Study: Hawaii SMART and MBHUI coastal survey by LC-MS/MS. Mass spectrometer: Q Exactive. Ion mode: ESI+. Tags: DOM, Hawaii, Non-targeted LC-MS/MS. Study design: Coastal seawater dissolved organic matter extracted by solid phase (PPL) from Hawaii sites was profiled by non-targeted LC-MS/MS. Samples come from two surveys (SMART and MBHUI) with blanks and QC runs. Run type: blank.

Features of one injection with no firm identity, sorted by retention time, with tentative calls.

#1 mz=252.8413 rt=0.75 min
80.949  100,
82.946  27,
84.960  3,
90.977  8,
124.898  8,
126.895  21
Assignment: Reads as inorganic or metal-containing ion. Confidence 0.80.

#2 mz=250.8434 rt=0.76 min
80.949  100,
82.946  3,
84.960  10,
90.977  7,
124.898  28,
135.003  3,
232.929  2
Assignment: Reads as inorganic or metal-containing ion. Confidence 0.65.

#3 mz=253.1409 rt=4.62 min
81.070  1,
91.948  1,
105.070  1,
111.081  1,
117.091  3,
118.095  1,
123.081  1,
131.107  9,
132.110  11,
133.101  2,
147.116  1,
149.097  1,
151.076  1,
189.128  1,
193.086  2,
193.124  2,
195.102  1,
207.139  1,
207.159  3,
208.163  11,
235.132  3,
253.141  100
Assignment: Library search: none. No confident formula. Small ions: 131.107 C7H15O2+, 117.091 C6H13O2+, 111.081 C7H11O+, 81.070 C6H9+.
